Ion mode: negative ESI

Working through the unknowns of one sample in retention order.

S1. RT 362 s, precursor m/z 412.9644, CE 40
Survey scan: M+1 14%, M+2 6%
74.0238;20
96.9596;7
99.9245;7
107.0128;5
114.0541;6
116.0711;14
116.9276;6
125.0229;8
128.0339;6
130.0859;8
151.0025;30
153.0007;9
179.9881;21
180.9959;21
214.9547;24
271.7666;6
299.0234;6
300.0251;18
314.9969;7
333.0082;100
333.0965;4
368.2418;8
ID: Ion C15H9O10S2-, likely [M-H]- of C15H10O10S2; structure open.

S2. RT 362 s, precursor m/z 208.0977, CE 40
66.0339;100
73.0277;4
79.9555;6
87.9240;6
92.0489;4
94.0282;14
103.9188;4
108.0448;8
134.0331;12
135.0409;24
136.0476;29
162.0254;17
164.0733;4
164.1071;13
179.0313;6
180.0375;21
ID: Candidate ion formulas, none certain: C11H14NO3- (42% of fragment height). Top candidate: [M-H]- of C11H15NO3. If C11H14NO3-: peaks explained: 164.1071 C10H14NO-, 108.0448 C6H6NO-, 94.0282 C5H4NO-, 73.0277 C3H5O2-, 66.0339 C4H4N-. The spectrum may be mixed.

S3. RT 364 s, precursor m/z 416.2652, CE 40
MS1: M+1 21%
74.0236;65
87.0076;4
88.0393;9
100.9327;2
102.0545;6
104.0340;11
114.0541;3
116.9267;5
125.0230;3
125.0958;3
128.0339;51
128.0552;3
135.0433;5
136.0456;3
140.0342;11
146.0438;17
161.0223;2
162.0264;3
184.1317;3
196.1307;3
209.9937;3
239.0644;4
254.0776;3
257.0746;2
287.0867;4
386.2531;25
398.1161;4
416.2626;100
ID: Ion formula probably C21H38NO7-.
Peaks:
74.0236 C2H4NO2-
87.0076 C3H3O3-
88.0393 C3H6NO2-
102.0545 C4H8NO2-
104.0340 C3H6NO3-
125.0958 C8H13O-
128.0339 C5H6NO3-
135.0433 C8H7O2-
140.0342 C6H6NO3-
146.0438 C5H8NO4-
184.1317 C10H18NO2-
386.2531 C20H36NO6- (CH2O lost)
416.2626 precursor

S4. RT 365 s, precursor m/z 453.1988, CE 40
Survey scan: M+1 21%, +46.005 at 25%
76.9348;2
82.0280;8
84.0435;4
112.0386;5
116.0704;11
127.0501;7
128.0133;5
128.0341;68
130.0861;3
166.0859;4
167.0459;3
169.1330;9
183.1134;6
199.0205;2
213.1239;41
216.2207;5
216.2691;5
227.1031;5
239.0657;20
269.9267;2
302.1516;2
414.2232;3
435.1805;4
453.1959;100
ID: Probably not a sample metabolite as such: magnesium adduct ion, MgC18H36NO8Cl-.

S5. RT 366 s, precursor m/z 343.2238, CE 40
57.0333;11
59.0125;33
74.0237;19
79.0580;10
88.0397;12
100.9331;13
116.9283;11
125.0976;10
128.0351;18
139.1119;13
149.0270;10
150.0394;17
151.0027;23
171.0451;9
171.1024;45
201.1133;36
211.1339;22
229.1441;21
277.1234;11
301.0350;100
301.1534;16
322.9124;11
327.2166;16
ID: Low-mass fragments fit 88.0397 C3H6NO2-, 74.0237 C2H4NO2-, 59.0125 C2H3O2-, 57.0333 C3H5O-.

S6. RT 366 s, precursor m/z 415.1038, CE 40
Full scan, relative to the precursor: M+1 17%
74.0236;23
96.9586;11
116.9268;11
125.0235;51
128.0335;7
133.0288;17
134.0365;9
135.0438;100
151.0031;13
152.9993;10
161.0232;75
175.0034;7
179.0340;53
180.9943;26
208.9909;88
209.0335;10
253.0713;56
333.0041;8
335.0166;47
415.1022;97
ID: Ion formula probably C21H19O9-.
Peaks:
125.0235 C6H5O3-
133.0288 C8H5O2-
135.0438 C8H7O2-
161.0232 C9H5O3-
179.0340 C9H7O4-
208.9909 C5H5O9-
253.0713 C12H13O6-
415.1022 precursor

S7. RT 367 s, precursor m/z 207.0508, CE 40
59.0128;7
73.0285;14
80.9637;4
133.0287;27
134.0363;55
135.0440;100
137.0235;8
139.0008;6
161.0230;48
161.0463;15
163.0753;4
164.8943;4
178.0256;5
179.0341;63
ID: Ion formula probably C7H11O7-. This ion alone may not settle the call. The spectrum may be mixed.

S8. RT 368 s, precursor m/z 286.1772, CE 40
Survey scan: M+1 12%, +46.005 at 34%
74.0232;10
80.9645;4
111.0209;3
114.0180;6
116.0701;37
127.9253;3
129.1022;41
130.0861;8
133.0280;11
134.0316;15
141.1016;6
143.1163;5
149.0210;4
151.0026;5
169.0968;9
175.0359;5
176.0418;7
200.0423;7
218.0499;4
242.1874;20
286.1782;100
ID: Mass differences fit CO2 to 242.1874. Low-mass fragments fit 116.0701 C5H10NO2-, 114.0180 C4H4NO3-, 74.0232 C2H4NO2-.

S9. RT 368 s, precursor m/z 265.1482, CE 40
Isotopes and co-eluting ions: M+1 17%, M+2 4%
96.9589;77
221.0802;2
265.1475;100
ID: Likely Dodecyl sulfate, CCCCCCCCCCCCOS(=O)(=O)O or a close isomer (C12H26O4S, [M-H]-).
Candidates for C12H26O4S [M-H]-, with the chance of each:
0.78 Dodecyl sulfate, CCCCCCCCCCCCOS(=O)(=O)O
0.22 not listed
Peaks:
96.9589 HO4S-
265.1475 precursor

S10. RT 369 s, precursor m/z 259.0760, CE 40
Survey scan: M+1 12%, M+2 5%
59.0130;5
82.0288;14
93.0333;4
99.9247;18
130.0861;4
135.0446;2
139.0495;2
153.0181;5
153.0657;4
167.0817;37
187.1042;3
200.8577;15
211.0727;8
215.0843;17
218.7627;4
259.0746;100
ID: Ion formula probably C10H15N2O4S-.
Peaks:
59.0130 C2H3O2-
82.0288 C4H4NO-
93.0333 C6H5O-
130.0861 C6H12NO2-
135.0446 C8H7O2-
139.0495 C6H7N2O2-
153.0181 C7H5O4-
153.0657 C7H9N2O2-
167.0817 C8H11N2O2- (C2H4O2S lost)
215.0843 C9H15N2O2S- (CO2 lost)
259.0746 precursor

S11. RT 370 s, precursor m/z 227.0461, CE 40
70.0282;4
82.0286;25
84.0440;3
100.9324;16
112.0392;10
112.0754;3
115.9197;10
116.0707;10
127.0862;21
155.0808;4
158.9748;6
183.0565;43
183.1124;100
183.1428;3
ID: Ion C12H7N2O3-, likely [M-H]- of C12H8N2O3; structure open. The spectrum may be mixed.

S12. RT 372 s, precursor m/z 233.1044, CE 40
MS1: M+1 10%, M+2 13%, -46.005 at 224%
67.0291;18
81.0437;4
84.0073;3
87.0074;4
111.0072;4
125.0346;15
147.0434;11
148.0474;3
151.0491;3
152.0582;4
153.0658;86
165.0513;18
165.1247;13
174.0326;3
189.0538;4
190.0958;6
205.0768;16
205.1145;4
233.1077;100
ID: Candidate ion formulas, none certain: C11H13N4O2- (64% of fragment height). If C11H13N4O2-: fragment formulas: 190.0958 C10H12N3O-, 153.0658 C7H9N2O2-, 147.0434 C9H7O2-, 125.0346 C5H5N2O2-, 67.0291 C3H3N2-. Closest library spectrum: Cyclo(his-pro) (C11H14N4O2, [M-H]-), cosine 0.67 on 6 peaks; too weak to name it.

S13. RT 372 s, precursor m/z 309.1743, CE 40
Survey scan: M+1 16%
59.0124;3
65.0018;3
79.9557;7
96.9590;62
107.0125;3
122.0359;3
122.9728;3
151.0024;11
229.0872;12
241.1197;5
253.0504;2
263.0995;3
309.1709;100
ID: Likely C12-ae1s (tentative), CCCCCCCCCCCCOCCOS(=O)(=O)O or a close isomer (C14H30O5S, [M-H]-). Class: Organic sulfuric acids and derivatives.
Candidates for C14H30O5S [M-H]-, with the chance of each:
0.76 C12-ae1s (tentative), CCCCCCCCCCCCOCCOS(=O)(=O)O
0.24 not listed
Peaks:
59.0124 C2H3O2-
65.0018 C4HO-
96.9590 HO4S-
229.0872 C11H17O3S- (C3H12O2 lost)
309.1709 precursor

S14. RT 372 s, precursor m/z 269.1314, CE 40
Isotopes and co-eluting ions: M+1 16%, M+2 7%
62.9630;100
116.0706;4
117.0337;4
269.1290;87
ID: Ion formula probably C14H22O3P-.

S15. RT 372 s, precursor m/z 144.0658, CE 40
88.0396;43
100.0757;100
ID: Ion C6H10NO3-, likely [M-H]- of C6H11NO3; structure open. A better scan would help confirm this. The spectrum may be mixed.
Candidates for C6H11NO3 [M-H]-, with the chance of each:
0.43 4-acetamidobutanoate, CC(=O)NCCCC(=O)O
0.13 2-acetamidobutanoic acid, CCC(NC(C)=O)C(=O)O
0.03 N-acetyl-2-methylalanine, CC(=O)NC(C)(C)C(=O)O
0.41 not listed
Peaks:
88.0396 C3H6NO2- (C3H4O lost)
100.0757 C5H10NO- (CO2 lost)

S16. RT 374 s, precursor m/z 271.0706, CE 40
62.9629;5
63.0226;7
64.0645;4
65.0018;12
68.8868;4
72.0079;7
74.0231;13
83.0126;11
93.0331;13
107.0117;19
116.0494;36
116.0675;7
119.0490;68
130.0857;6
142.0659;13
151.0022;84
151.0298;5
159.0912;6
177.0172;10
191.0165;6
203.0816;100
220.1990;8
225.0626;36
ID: Mass differences fit CH2O2 to 225.0626. Low-mass fragments fit 142.0659 C10H8N-, 116.0494 C8H6N-, 74.0231 C2H4NO2-, 72.0079 C2H2NO2-. Candidate ion formulas, none certain: C14H11N2O4- (78% of fragment height). The spectrum may be mixed.

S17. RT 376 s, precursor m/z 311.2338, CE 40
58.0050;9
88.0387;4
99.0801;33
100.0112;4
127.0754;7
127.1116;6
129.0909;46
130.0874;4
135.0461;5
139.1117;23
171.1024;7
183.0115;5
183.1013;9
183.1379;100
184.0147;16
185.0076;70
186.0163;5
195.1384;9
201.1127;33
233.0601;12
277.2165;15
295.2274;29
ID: Ion formula probably C17H31N2O3-.
Peaks:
88.0387 C3H6NO2-
99.0801 C6H11O-
127.0754 C7H11O2-
127.1116 C8H15O-
129.0909 C7H13O2-
130.0874 C6H12NO2-
139.1117 C9H15O-
171.1024 C9H15O3-
183.1013 C10H15O3-
183.1379 C11H19O2-
195.1384 C12H19O2-

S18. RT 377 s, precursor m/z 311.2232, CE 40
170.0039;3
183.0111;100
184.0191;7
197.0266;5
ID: Ion formula C18H31O4-; adduct and structure open. The spectrum may be mixed.

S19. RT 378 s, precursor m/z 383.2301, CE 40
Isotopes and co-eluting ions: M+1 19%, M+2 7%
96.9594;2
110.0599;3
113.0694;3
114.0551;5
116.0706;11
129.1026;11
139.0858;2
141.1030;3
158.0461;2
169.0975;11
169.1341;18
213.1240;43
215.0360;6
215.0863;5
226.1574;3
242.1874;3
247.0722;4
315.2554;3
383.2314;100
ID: Low-mass fragments fit 169.1341 C9H17N2O-, 141.1030 C7H13N2O-, 116.0706 C5H10NO2-, 114.0551 C5H8NO2-. Candidate ion formulas, none certain: C18H31N4O5- (74% of fragment height).
